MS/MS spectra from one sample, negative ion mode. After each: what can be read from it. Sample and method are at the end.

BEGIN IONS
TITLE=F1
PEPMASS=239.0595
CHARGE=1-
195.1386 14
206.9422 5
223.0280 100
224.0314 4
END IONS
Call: Ranked ion formulas (unconfirmed): C8H15O6S- (score 0.29, explains 34%). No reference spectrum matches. tR 27.6 min. CE 21.5.

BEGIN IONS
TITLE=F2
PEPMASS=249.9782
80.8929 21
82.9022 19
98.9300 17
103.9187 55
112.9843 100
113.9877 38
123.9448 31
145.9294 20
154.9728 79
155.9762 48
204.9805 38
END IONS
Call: Likely inorganic or metal-containing ion. The spectrum may be mixed. tR 27.8 min. CE 21.5.

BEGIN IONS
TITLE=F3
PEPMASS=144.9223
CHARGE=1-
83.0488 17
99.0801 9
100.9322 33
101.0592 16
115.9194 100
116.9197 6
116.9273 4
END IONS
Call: Likely inorganic or metal-containing ion. tR 27.7 min. CE 21.5.

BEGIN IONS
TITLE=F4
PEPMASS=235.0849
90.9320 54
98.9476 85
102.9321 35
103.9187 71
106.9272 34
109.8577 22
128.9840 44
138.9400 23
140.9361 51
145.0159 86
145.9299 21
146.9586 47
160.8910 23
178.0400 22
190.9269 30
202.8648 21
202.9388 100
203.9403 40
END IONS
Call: Likely inorganic or metal-containing ion. A better scan would help confirm this. tR 27.7 min. CE 21.5.

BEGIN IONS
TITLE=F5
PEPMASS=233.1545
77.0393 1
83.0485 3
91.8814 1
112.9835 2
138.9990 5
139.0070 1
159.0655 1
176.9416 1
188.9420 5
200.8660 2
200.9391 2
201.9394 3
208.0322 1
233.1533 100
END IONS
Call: Likely inorganic or metal-containing ion. A better scan would help confirm this. tR 27.7 min. CE 21.5.

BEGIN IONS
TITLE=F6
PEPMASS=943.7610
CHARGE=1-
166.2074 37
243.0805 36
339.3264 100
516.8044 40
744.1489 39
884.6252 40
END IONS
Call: Likely CCCCCCCCCCCCCCCCCCCCCC(=O)OCC1OC(OC2CCC3(C)C(=CCC4C3CCC3(C)C(C(C)CCC(CC)C(C)C)CCC43)C2)C(O)C(O)C1O or a close isomer (C57H102O7, [M+HCOO]-). Some main peaks are unassigned, so the spectrum may be mixed. tR 27.5 min. CE 21.5.

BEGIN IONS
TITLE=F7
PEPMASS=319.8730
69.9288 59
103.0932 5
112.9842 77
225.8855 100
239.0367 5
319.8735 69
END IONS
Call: Likely inorganic or metal-containing ion. tR 27.7 min. CE 21.5.

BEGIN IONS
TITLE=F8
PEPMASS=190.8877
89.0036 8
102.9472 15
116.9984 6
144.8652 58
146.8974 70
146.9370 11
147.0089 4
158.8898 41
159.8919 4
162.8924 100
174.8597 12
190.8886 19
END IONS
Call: Likely inorganic or metal-containing ion. The spectrum may be mixed. tR 27.6 min. CE 21.5.

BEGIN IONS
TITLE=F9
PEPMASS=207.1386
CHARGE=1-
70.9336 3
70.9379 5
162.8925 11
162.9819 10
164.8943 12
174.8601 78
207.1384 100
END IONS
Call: The ion is C13H19O2-. Possibly formed in the source. The spectrum may be mixed. tR 27.7 min. CE 21.5.

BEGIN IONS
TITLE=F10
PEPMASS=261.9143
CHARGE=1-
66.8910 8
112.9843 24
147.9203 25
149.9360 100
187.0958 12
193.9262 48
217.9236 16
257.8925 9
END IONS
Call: Likely inorganic or metal-containing ion. tR 27.6 min. CE 21.5.

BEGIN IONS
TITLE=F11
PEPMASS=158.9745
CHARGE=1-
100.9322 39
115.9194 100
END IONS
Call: Likely inorganic or metal-containing ion. tR 27.9 min. CE 21.5.

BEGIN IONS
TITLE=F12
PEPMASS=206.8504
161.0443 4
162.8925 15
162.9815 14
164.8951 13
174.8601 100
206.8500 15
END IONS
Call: Likely inorganic or metal-containing ion. The spectrum may be mixed. tR 27.6 min. CE 21.5.

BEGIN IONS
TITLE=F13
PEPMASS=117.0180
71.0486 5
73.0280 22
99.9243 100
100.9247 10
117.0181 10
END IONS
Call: Likely inorganic or metal-containing ion. The spectrum may be mixed. tR 27.6 min. CE 21.5.

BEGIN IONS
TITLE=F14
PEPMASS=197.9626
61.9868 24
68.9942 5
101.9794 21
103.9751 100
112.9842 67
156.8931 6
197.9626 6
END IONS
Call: Likely inorganic or metal-containing ion. tR 27.7 min. CE 21.5.

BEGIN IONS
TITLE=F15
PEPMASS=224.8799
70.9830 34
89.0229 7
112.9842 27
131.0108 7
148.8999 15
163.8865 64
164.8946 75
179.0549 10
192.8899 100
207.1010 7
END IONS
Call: Likely inorganic or metal-containing ion. tR 27.6 min. CE 21.5.

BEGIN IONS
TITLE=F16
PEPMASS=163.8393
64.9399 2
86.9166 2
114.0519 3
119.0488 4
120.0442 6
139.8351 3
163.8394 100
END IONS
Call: Likely inorganic or metal-containing ion. A better scan would help confirm this. tR 27.7 min. CE 21.5.

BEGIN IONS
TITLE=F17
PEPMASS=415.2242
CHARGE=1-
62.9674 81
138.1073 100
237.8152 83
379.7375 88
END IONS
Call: Tentative composition C23H31N2O5-. Another ion of the same compound would help confirm this. Some main peaks are unassigned, so the spectrum may be mixed. tR 27.7 min. CE 21.5.

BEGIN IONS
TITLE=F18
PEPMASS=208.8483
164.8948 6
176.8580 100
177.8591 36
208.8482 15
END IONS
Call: Likely inorganic or metal-containing ion. tR 27.6 min. CE 21.5.

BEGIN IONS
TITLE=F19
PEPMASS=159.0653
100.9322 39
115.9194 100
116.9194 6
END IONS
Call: Likely inorganic or metal-containing ion. The spectrum may be mixed. tR 27.7 min. CE 21.5.

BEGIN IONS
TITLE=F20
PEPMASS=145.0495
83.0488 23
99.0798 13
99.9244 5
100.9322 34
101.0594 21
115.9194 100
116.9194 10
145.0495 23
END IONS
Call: Likely inorganic or metal-containing ion. A better scan would help confirm this. The spectrum may be mixed. tR 27.7 min. CE 21.5.

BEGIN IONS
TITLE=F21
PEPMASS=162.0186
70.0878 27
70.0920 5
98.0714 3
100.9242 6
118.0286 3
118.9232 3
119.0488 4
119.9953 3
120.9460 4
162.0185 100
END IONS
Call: Likely inorganic or metal-containing ion. A better scan would help confirm this. tR 27.7 min. CE 21.5.

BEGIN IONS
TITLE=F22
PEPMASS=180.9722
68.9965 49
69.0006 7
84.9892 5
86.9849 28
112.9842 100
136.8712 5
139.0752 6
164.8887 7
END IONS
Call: Likely inorganic or metal-containing ion. tR 27.6 min. CE 21.5.

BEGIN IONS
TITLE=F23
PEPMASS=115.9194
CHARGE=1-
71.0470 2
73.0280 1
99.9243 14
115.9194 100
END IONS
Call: Likely inorganic or metal-containing ion. A better scan would help confirm this. tR 27.7 min. CE 21.5.

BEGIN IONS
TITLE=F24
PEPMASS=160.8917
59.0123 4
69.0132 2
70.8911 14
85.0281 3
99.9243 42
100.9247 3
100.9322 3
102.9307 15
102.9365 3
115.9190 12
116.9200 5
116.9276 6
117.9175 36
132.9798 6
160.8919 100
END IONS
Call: Likely inorganic or metal-containing ion. The spectrum may be mixed. tR 27.7 min. CE 21.5.

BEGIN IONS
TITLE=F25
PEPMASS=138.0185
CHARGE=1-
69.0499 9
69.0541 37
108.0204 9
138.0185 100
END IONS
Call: Likely inorganic or metal-containing ion. A better scan would help confirm this. tR 27.6 min. CE 21.5.

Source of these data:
Species: Solanum lycopersicum
MS platform: Thermo Q Exactive Plus Orbitrap
Sample: strain: Moneymaker; extract: isopropanol/chloroform/methanol lipid extraction; treatment: hypoxia (48 h waterlogging); method: C30 reversed phase, negative mode; material: roots; chromatography: Reversed phase; Thermo Accucore C30 (150 x 2.1mm,2.6um)
Study: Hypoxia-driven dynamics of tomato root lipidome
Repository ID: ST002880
